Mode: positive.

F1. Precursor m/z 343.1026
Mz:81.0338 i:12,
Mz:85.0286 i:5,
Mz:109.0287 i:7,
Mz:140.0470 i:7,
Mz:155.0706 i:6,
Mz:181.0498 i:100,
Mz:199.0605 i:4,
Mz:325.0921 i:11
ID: Losses from the precursor: H2O to 325.0921, C6H10O5 to 181.0498. Fragment formulas: 325.0921 C15H17O8+, 181.0498 C9H9O4+, 155.0706 C8H11O3+, 109.0287 C6H5O2+, 85.0286 C4H5O2+, 81.0338 C5H5O+. [M+H-H2O]+ of C15H20O10; a weak lead is COc1cc(C(=O)OCC2OC(O)C(O)C(O)C2O)cc(OC)c1O or something close to it. Likely class: Tannins. Eluted at 161 s.
Possible structures for C15H20O10 [M+H-H2O]+ (probability): COc1cc(C(=O)OCC2OC(O)C(O)C(O)C2O)cc(OC)c1O, p=0.59; Benzoic acid + 1O, 2MeO, O-Hex, COc1cc(C(=O)OC2OC(CO)C(O)C(O)C2O)cc(OC)c1O, p=0.05; other, p=0.36

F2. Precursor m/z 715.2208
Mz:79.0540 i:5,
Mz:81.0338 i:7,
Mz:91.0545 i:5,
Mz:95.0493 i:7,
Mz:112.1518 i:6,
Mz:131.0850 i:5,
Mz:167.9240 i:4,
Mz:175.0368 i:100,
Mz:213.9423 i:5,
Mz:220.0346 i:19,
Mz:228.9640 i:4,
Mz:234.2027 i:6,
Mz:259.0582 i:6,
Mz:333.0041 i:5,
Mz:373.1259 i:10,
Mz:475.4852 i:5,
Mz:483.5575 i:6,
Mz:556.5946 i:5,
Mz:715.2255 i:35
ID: Ion C33H40NaO16+, likely [M+Na]+ of C33H40O16; structure open. This ion alone may not settle the call. Eluted at 167 s.

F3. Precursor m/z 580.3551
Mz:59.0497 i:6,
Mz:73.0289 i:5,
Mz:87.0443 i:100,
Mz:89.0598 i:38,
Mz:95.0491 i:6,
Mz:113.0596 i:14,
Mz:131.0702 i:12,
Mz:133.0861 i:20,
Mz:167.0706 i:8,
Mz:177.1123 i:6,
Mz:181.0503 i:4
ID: Peaks explained: 133.0861 C6H13O3+, 89.0598 C4H9O2+, 87.0443 C4H7O2+. Best ion formula, uncertain: C24H54NO14+. Likely class: Organooxygen compounds. Eluted at 158 s.
Possible structures for C24H50O14 [M+NH4]+ (probability): OCCOCCOCCOCCOCCOCCOCCOCCOCCOCCOCCOCCOO, p=0.20; OCCOCCOCCOCCOCCOCCOOCCOCCOCCOCCOCCOCCO, p=0.04; other, p=0.76

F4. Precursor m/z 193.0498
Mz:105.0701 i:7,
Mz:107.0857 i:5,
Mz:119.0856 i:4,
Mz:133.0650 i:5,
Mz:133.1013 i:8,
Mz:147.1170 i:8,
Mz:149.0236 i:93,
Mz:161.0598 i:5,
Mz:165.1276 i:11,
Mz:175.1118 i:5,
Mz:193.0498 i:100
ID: Best ion formula, uncertain: C10H9O4+. This spectrum alone may not be enough to confirm it. Eluted at 162 s.
Possible structures (probability): 4-[(2-hydroxyethoxy)carbonyl]benzoic acid, O=C(O)c1ccc(C(=O)OCCO)cc1 as [M+H-H2O]+, p=0.10; 3,6-dioxabicyclo[6.2.2]dodeca-1(10),8,11-triene-2,7-dione, O=C1OCCOC(=O)c2ccc1cc2 as [M+H]+, p=0.05; other, p=0.85

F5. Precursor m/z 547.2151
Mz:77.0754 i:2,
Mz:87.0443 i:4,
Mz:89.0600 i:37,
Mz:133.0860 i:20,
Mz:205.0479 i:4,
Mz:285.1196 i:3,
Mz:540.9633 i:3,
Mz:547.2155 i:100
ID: Best ion formula, uncertain: C26H36NaO11+. This ion alone may not settle the call. Eluted at 170 s.

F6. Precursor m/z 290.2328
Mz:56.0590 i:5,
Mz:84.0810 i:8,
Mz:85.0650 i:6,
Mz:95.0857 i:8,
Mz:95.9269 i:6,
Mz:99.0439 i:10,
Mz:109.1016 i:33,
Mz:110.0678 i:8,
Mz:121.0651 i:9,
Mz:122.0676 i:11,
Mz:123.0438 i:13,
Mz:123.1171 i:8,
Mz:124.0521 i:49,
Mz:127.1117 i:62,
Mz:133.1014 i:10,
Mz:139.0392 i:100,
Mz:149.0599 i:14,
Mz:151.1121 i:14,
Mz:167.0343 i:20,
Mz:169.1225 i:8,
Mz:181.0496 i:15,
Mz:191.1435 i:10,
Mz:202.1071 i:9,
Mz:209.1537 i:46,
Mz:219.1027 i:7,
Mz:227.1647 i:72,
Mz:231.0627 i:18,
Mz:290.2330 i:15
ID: Fragments: 227.1647 C13H23O3+, 209.1537 C13H21O2+, 127.1117 C8H15O+, 109.1016 C8H13+. Best ion formula, uncertain: C15H32NO4+. Eluted at 164 s.

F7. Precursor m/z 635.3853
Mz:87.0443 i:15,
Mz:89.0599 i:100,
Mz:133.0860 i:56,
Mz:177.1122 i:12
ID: Main product ions: 133.0860 C6H13O3+, 89.0599 C4H9O2+. [M+H]+ of C28H58O15, probably HO-PEG14-OH, OCCOCCOCCOCCOCCOCCOCCOCCOCCOCCOCCOCCOCCOCCO. Likely class: Organooxygen compounds. Eluted at 171 s.
Possible structures for C28H58O15 [M+H]+ (probability): HO-PEG14-OH, OCCOCCOCCOCCOCCOCCOCCOCCOCCOCCOCCOCCOCCOCCO, p=0.83; other, p=0.17

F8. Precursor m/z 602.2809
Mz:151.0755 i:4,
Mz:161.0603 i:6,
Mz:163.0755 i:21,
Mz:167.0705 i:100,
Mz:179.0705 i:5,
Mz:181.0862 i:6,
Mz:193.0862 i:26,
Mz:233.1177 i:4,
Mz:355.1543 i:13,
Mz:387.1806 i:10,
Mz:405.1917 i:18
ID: Assigned ions: 405.1917 C22H29O7+, 193.0862 C11H13O3+, 167.0705 C9H11O3+, 163.0755 C10H11O2+. [M+NH4]+ of C28H40O13; a weak lead is COc1cc(CC(CO)C(COC2OC(CO)C(O)C(O)C2O)Cc2cc(OC)c(O)c(OC)c2)cc(OC)c1O or something close to it. Likely class: Lignan glycosides. Eluted at 162 s.
Possible structures for C28H40O13 [M+NH4]+ (probability): COc1cc(CC(CO)C(COC2OC(CO)C(O)C(O)C2O)Cc2cc(OC)c(O)c(OC)c2)cc(OC)c1O, p=0.23; COCC(Cc1cc(OC)c(O)c(OC)c1)C(COC1OC(CO)C(O)C(O)C1O)Cc1cc(O)c(O)c(OC)c1, p=0.04; COc1cc(CC(CO)C(CO)Cc2cc(OC)c(OC3OC(CO)C(O)C(O)C3O)c(OC)c2)cc(OC)c1O, p=0.03; other, p=0.70

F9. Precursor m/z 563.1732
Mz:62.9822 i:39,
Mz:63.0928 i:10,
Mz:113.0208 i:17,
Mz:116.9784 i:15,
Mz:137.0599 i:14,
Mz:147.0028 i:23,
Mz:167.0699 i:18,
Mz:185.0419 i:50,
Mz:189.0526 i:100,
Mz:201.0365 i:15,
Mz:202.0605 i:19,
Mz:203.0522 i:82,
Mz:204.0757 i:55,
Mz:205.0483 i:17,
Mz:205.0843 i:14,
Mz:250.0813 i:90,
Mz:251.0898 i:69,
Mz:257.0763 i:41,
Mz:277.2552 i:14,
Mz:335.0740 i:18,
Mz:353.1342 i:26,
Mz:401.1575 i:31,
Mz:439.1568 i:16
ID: Best ion formula, uncertain: C25H32NaO13+. This scan alone may not settle the call. Eluted at 155 s.

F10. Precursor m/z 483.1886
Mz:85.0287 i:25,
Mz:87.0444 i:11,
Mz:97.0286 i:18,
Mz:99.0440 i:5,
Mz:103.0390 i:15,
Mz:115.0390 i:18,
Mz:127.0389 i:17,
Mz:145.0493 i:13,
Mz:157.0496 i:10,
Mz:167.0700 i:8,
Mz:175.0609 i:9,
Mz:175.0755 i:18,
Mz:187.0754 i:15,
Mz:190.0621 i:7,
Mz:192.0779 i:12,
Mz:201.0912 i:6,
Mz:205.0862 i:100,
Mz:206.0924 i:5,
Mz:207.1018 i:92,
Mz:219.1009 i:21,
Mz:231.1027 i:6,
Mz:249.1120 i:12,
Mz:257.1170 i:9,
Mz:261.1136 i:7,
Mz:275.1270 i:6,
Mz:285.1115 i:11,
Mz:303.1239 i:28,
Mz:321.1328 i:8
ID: Small ions: 127.0389 C6H7O3+, 115.0390 C5H7O3+, 103.0390 C4H7O3+, 97.0286 C5H5O2+, 85.0287 C4H5O2+. Formula: undetermined. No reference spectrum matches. Eluted at 155 s.

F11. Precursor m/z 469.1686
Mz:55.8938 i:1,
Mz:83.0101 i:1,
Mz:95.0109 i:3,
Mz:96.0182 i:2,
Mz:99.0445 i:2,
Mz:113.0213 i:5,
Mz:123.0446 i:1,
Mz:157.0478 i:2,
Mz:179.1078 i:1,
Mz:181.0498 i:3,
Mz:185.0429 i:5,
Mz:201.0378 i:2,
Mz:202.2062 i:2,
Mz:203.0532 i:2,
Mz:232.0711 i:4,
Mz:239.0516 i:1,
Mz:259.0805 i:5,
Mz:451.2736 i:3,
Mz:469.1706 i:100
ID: Main product ions: 259.0805 C11H15O7+, 185.0429 C6H10NaO5+, 113.0213 C3H6NaO3+, 95.0109 C3H4NaO2+. Best ion formula, uncertain: C20H30NaO11+. Eluted at 166 s.

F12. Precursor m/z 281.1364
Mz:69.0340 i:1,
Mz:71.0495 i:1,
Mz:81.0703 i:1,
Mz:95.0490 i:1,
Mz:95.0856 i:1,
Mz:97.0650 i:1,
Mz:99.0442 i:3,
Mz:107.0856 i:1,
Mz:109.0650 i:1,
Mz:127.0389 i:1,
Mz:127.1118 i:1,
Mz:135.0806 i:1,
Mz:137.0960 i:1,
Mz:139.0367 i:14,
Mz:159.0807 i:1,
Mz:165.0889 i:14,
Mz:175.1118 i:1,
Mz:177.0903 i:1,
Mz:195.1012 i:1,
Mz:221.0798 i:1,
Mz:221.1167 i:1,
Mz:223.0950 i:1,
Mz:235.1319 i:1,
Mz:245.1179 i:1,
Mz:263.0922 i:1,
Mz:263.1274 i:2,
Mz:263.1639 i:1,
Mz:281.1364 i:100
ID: Main product ions: 221.1167 C13H17O3+, 165.0889 C8H14NaO2+, 139.0367 C5H8NaO3+, 99.0442 C5H7O2+. Ion C13H22NaO5+, likely [M+Na]+ of C13H22O5; structure open. Eluted at 154 s.

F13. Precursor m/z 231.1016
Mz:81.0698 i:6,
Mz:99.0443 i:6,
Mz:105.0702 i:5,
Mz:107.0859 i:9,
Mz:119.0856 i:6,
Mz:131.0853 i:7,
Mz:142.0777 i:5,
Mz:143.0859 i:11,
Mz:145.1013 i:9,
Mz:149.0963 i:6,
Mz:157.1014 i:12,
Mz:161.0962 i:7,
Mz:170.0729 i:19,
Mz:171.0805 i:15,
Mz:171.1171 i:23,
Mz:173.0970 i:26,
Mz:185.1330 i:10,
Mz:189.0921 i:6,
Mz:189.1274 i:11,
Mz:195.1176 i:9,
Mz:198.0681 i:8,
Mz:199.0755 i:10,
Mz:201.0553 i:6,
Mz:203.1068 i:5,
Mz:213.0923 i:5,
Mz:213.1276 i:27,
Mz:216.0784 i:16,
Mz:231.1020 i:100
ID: Losses from the precursor: CH4O to 199.0755, C2H4O2 to 171.0805, C2H2O3 to 157.1014, C3H2O3 to 145.1013. Fragments: 173.0970 C12H13O+, 171.0805 C12H11O+, 157.1014 C12H13+. Ion C14H15O3+, likely [M+H]+ of C14H14O3; structure open. Eluted at 156 s.
Possible structures for C14H14O3 [M+H]+ (probability): Aucuparin, COc1cc(-c2ccccc2)cc(OC)c1O, p=0.40; other, p=0.60

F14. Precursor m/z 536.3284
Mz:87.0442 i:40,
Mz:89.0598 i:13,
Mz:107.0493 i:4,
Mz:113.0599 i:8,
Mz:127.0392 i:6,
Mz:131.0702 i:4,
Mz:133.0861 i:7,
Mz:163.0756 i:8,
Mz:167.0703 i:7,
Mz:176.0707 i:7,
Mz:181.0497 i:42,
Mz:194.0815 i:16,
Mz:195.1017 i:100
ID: Ion C22H50NO13+, likely [M+NH4]+ of C22H46O13; structure open. This scan alone may not settle the call. Eluted at 154 s.

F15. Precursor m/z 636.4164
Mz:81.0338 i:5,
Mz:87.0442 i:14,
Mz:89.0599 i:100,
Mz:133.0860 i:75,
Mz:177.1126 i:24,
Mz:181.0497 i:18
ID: Fragment formulas: 181.0497 C9H9O4+, 177.1126 C8H17O4+, 133.0860 C6H13O3+, 89.0599 C4H9O2+. Best ion formula, uncertain: C28H62NO14+. Eluted at 167 s.
Possible structures for C28H58O14 [M+NH4]+ (probability): OCCOCCOCCOCCOCCOCCOCCCCOCCOCCOCCOCCOCCOCCO (in silico), p=0.14; other, p=0.86

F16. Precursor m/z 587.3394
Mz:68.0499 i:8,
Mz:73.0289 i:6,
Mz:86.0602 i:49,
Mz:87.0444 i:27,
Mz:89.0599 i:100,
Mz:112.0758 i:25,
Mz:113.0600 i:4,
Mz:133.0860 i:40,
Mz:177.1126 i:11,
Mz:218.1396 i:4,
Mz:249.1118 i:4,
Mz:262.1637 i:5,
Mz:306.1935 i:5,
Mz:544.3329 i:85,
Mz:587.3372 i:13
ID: Losses from the precursor: HNCO to 544.3329. Small ions: 133.0860 C6H13O3+, 112.0758 C6H10NO+, 89.0599 C4H9O2+, 87.0444 C4H7O2+, 86.0602 C4H8NO+. Candidate ion formulas, none certain: C25H51N2O13+ (score 0.12, explains 95%). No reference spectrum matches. Eluted at 157 s.

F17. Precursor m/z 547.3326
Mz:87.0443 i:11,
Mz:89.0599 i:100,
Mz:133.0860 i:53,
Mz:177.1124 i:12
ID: Peaks explained: 177.1124 C8H17O4+, 133.0860 C6H13O3+, 89.0599 C4H9O2+, 87.0443 C4H7O2+. Tentatively dodecaethylene glycol, OCCOCCOCCOCCOCCOCCOCCOCCOCCOCCOCCOCCO (C24H50O13, [M+H]+). Likely class: Organooxygen compounds. Eluted at 163 s.
Possible structures for C24H50O13 [M+H]+ (probability): dodecaethylene glycol, OCCOCCOCCOCCOCCOCCOCCOCCOCCOCCOCCOCCO, p=0.61; other, p=0.39

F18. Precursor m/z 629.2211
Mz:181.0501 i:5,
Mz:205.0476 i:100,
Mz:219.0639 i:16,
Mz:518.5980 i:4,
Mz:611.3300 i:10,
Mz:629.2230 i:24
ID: Main product ions: 219.0639 C10H12NaO4+, 205.0476 C9H10NaO4+, 181.0501 C9H9O4+. Ion C30H38NaO13+, likely [M+Na]+ of C30H38O13; structure open. Eluted at 163 s.

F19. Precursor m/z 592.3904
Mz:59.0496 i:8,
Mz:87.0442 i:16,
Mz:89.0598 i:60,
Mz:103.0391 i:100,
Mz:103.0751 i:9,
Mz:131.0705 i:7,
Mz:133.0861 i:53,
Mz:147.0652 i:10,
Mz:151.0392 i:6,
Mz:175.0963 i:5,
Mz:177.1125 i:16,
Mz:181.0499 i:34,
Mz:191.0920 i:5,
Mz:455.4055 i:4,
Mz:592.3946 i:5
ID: Peaks explained: 133.0861 C6H13O3+, 103.0391 C4H7O3+, 89.0598 C4H9O2+. Ion C26H58NO13+, likely [M+NH4]+ of C26H54O13; structure open. Likely class: Organooxygen compounds. Eluted at 164 s.

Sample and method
Source: Homo sapiens
MS platform: Q Exactive
Method: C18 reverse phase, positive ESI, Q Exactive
Material: saliva swab
Treatment: bacteriophage therapy with antibiotics
Clinical group: Staphylococcus aureus device infection
Extract: methanol-water (4:1)
Time: day 1
Project: Bacteriophage
Tags: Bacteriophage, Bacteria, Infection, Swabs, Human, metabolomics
